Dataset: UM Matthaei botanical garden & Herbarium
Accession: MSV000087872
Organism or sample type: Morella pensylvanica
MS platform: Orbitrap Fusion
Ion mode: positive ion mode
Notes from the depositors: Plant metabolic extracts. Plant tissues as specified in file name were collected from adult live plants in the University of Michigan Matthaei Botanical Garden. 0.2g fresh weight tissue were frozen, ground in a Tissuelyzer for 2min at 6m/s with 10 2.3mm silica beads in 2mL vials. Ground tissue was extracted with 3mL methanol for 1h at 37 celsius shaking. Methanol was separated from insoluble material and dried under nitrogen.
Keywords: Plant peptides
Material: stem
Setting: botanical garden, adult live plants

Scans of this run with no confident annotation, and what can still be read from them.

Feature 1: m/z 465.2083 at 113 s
98.060 11 C5H8NO+
111.943 3
116.070 8 C5H10NO2+
212.131 4
218.080 4
235.108 16 C12H15N2O3+
250.109 5
257.874 5
288.102 4
303.155 100 C13H23N2O6+
303.188 8
336.115 5
336.150 11
336.185 5
375.971 4
425.427 4
453.696 4
465.208 56 C19H33N2O11+ precursor
Annotation: Tentatively COC1=C(NC(CCC(N)=O)COC2OC(CO)C(O)C(O)C2O)CC(O)(CO)CC1=O or a related isomer (C19H32N2O11, [M+H]+).
Structure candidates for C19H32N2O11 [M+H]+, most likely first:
COC1=C(NC(CCC(N)=O)COC2OC(CO)C(O)C(O)C2O)CC(O)(CO)CC1=O 38%
COC1=C(NC(CCC(N)=O)COC2C(CO)OC(O)C(O)C2O)CC(O)(CO)CC1=O 18%
COC1=C(NC(CO)CCC(N)=O)CC(CO)(OC2C(CO)OC(O)C(O)C2O)CC1=O 3%
not listed 41%

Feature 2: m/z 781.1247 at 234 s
59.083 4
71.050 5 C4H7O+
76.991 5
100.990 5
153.018 17 C7H5O4+
183.898 5
335.942 15
335.999 5
386.317 8
425.157 10
452.978 6 C13H9O18+
483.745 6
491.182 7
608.320 7
635.066 100 C30H19O16+
659.069 12 C32H19O16+
746.307 11
753.767 6
Annotation: Ion formula probably C36H29O20+.

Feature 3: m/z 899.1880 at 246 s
71.050 8 C4H7O+
77.939 7
82.917 7
85.029 22 C4H5O2+
92.970 6
129.055 15 C6H9O3+
335.898 12
335.935 19
397.284 7
465.968 7
589.060 10 C29H17O14+
607.070 100 C29H19O15+
631.075 10
Annotation: C41H39O23+; most likely C41H38O23 as [M+H]+. No structure assigned. A better scan would help confirm this.

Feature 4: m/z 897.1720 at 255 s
71.050 31 C4H7O+
83.050 6 C5H7O+
85.029 48 C4H5O2+
111.045 7 C6H7O2+
113.059 6
127.914 5
129.055 17 C6H9O3+
345.830 6
577.060 10 C28H17O14+
587.046 14 C29H15O14+
605.056 100 C29H17O15+
617.056 10 C30H17O15+
629.055 10 C31H17O15+
Annotation: C41H37O23+; most likely C41H36O23 as [M+H]+. No structure assigned.

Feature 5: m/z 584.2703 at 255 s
71.050 5 C4H7O+
85.029 13 C4H5O2+
129.055 9 C6H9O3+
146.081 11
147.065 4 C6H11O4+
164.092 15 C6H14NO4+
233.117 10 C14H17O3+
249.112 100 C14H17O4+
251.127 4 C14H19O4+
Annotation: Tentatively COc1cc(C2c3c(cc(OC)c(O)c3OC)CC(CO)C2COC2OC(C)C(O)C(O)C2O)cc(OC)c1O or a related isomer (C28H38O12, [M+NH4]+).

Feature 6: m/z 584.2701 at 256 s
71.050 5 C4H7O+
85.029 12 C4H5O2+
129.055 8 C6H9O3+
146.081 9
147.065 4
164.092 14 C6H14NO4+
233.117 8 C14H17O3+
249.112 100 C14H17O4+
251.128 5 C14H19O4+
Annotation: Tentatively COc1cc(C2c3c(cc(OC)c(O)c3OC)CC(CO)C2COC2OC(C)C(O)C(O)C2O)cc(OC)c1O or a related isomer (C28H38O12, [M+NH4]+). Likely class: Lignan glycosides.

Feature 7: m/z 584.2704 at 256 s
71.050 5 C4H7O+
85.029 11 C4H5O2+
129.055 6 C6H9O3+
146.081 9
164.092 14 C6H14NO4+
233.117 9 C14H17O3+
249.112 100 C14H17O4+
335.880 9
335.921 15
362.916 6
Annotation: Tentatively COc1cc(C2c3c(cc(OC)c(O)c3OC)CC(CO)C2COC2OC(C)C(O)C(O)C2O)cc(OC)c1O or a related isomer (C28H38O12, [M+NH4]+).

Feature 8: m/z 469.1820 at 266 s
81.034 13 C5H5O+
83.050 4 C5H7O+
99.045 8 C5H7O2+
109.029 8 C6H5O2+
175.086 4 C10H11N2O+
191.081 61 C10H11N2O2+
271.107 4 C15H15N2O3+
289.118 21 C15H17N2O4+
307.129 100 C15H19N2O5+
325.139 80 C15H21N2O6+
331.128 22 C17H19N2O5+
335.908 13
349.139 14 C17H21N2O6+
389.170 4 C20H25N2O6+ loss of CH4O4
397.140 12 C21H21N2O6+ loss of H8O4
415.149 22 C21H23N2O7+ loss of 3 H2O
433.160 29 C21H25N2O8+ loss of 2 H2O
451.172 22 C21H27N2O9+ loss of H2O
Annotation: Ion formula probably C21H29N2O10+.

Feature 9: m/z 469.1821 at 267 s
81.034 10 C5H5O+
83.050 6 C5H7O+
99.045 5 C5H7O2+
109.029 8 C6H5O2+
191.081 61 C10H11N2O2+
271.107 7 C15H15N2O3+
287.017 10
289.119 18 C15H17N2O4+
307.129 100 C15H19N2O5+
325.139 90 C15H21N2O6+
331.128 19 C17H19N2O5+
335.938 9
349.140 11 C17H21N2O6+
389.170 9 C20H25N2O6+ loss of CH4O4
397.139 13 C21H21N2O6+ loss of H8O4
415.148 31
433.159 27 C21H25N2O8+ loss of 2 H2O
451.172 28 C21H27N2O9+ loss of H2O
Annotation: Ion formula probably C21H29N2O10+.

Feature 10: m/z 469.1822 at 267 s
83.050 8 C5H7O+
191.081 41 C10H11N2O2+
287.019 47
287.049 8
289.118 19 C15H17N2O4+
307.129 90 C15H19N2O5+
315.013 18
317.029 10
325.139 100 C15H21N2O6+
331.129 24 C17H19N2O5+
335.915 18
349.140 17 C17H21N2O6+
361.022 8
389.171 12 C20H25N2O6+ loss of CH4O4
397.140 11 C21H21N2O6+ loss of H8O4
415.149 29 C21H23N2O7+ loss of 3 H2O
433.159 34 C21H25N2O8+ loss of 2 H2O
451.172 35 C21H27N2O9+ loss of H2O
Annotation: Ion formula probably C21H29N2O10+.

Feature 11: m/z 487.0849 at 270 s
111.976 3
169.047 20 C6H10NaO4+
335.927 5
335.964 7
341.026 100 C15H10NaO8+
425.187 3
487.087 51 C21H20NaO12+ precursor
Annotation: [M+Na]+ of C21H20O12; probably Myricitrin, CC1OC(Oc2c(-c3cc(O)c(O)c(O)c3)oc3cc(O)cc(O)c3c2=O)C(O)C(O)C1O or a near isomer. A better scan would help confirm this.
Structure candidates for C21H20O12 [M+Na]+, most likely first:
Myricitrin, CC1OC(Oc2c(-c3cc(O)c(O)c(O)c3)oc3cc(O)cc(O)c3c2=O)C(O)C(O)C1O 76%
not listed 24%

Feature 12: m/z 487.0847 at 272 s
79.989 5
82.919 5
169.047 10 C6H10NaO4+
188.026 5
335.919 12
335.959 10
341.027 74 C15H10NaO8+
425.188 6
487.086 100 C21H20NaO12+ precursor
Annotation: [M+Na]+ of C21H20O12; probably Myricitrin, CC1OC(Oc2c(-c3cc(O)c(O)c(O)c3)oc3cc(O)cc(O)c3c2=O)C(O)C(O)C1O or a near isomer.
Structure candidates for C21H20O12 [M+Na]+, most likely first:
Myricitrin, CC1OC(Oc2c(-c3cc(O)c(O)c(O)c3)oc3cc(O)cc(O)c3c2=O)C(O)C(O)C1O 40%
not listed 60%

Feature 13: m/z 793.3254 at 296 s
82.928 6
195.041 5 C11H8NaO2+
272.141 6
315.942 6
335.929 13
335.972 19
425.144 9
647.267 77 C31H44NaO13+
746.305 10
793.325 100 C37H54NaO17+ precursor
Annotation: Ion formula probably C37H54NaO17+.

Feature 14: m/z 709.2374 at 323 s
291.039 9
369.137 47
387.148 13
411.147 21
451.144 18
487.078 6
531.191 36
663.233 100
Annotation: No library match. Candidate ion formulas, none certain: C39H37N2O11+ 0.17; C30H45O17S+ 0.15. Mass differences fit CH2O2 to 663.233.

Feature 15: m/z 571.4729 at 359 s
55.055 17 C4H7+
57.071 18 C4H9+
67.055 14 C5H7+
69.071 25 C5H9+
79.055 14 C6H7+
81.071 20 C6H9+
83.086 26 C6H11+
85.102 8 C6H13+
93.070 22 C7H9+
95.086 16 C7H11+
97.102 32 C7H13+
107.086 14 C8H11+
121.102 15 C9H13+
135.117 8 C10H15+
272.155 9
335.973 27
385.704 9
571.472 100 C37H63O4+ precursor
Annotation: Ion formula probably C37H63O4+.

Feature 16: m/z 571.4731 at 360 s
55.055 7 C4H7+
57.071 15 C4H9+
67.055 12 C5H7+
69.071 29 C5H9+
79.055 8 C6H7+
81.070 18 C6H9+
83.086 28 C6H11+
93.070 22 C7H9+
95.086 19 C7H11+
97.102 22 C7H13+
107.086 14 C8H11+
109.102 13 C8H13+
111.117 13 C8H15+
121.101 17 C9H13+
135.117 13 C10H15+
335.969 23
425.185 9
571.472 100 C37H63O4+ precursor
Annotation: Ion formula probably C37H63O4+.

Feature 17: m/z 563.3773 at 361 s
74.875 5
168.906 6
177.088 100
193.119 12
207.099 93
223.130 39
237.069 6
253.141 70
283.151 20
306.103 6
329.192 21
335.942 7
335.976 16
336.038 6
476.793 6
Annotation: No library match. Candidate ion formulas, none certain: C27H56NaO10+ 0.53. Top candidate: [M+Na]+ of C27H56O10.

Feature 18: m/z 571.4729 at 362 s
55.055 14 C4H7+
57.071 14 C4H9+
67.055 17 C5H7+
69.071 25 C5H9+
79.055 16 C6H7+
81.071 26 C6H9+
83.086 31 C6H11+
93.070 25 C7H9+
95.086 22 C7H11+
97.102 36 C7H13+
107.086 15 C8H11+
109.101 17 C8H13+
111.117 18 C8H15+
121.101 22 C9H13+
135.117 15 C10H15+
335.943 11
335.980 16
571.472 100 C37H63O4+ precursor
Annotation: Ion formula probably C37H63O4+.

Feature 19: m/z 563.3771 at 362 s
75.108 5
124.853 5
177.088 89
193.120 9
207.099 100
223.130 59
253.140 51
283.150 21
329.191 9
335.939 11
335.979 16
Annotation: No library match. Candidate ion formulas, none certain: C27H56NaO10+ 0.54. Top candidate: [M+Na]+ of C27H56O10.

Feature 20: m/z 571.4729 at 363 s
55.055 13 C4H7+
57.071 17 C4H9+
67.055 13 C5H7+
69.071 19 C5H9+
71.086 10 C5H11+
81.070 20 C6H9+
82.927 9
83.086 39 C6H11+
93.070 25 C7H9+
95.086 16 C7H11+
97.102 34 C7H13+
107.085 11 C8H11+
121.101 24 C9H13+
135.117 11 C10H15+
261.222 10 C18H29O+
335.934 9
335.976 22
571.472 100 C37H63O4+ precursor
Annotation: Ion formula probably C37H63O4+.

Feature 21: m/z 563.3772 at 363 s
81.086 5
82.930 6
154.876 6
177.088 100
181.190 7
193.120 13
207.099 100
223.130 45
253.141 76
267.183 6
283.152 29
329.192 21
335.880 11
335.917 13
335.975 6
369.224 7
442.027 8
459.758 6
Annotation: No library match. Candidate ion formulas, none certain: C27H56NaO10+ 0.44.

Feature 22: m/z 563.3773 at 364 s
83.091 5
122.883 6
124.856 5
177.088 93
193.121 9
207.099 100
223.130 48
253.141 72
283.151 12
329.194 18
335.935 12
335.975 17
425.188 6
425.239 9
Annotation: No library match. Candidate ion formulas, none certain: C27H56NaO10+ 0.49.

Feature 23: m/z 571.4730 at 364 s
55.055 9 C4H7+
57.071 13 C4H9+
67.055 13 C5H7+
69.070 29 C5H9+
79.055 12 C6H7+
81.070 21 C6H9+
83.086 25 C6H11+
93.070 19 C7H9+
95.086 22 C7H11+
97.102 34 C7H13+
107.086 12 C8H11+
109.101 15 C8H13+
111.117 16 C8H15+
119.086 8 C9H11+
121.101 18 C9H13+
135.117 10 C10H15+
335.938 20
571.473 100 C37H63O4+ precursor
Annotation: Ion formula probably C37H63O4+.

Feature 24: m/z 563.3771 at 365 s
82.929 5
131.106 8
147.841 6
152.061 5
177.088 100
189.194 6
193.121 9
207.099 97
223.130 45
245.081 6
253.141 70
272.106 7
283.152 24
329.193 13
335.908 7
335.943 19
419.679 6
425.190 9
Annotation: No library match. Candidate ion formulas, none certain: C27H56NaO10+ 0.47.

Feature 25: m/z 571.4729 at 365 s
55.055 17 C4H7+
57.071 12 C4H9+
67.055 20 C5H7+
69.071 29 C5H9+
79.055 19 C6H7+
81.070 26 C6H9+
83.086 45 C6H11+
93.070 28 C7H9+
95.086 17 C7H11+
97.102 33 C7H13+
111.117 21 C8H15+
119.086 14 C9H11+
121.101 20 C9H13+
135.117 18 C10H15+
261.220 11 C18H29O+
335.932 14
335.970 12
571.471 100 C37H63O4+ precursor
Annotation: Ion formula probably C37H63O4+.
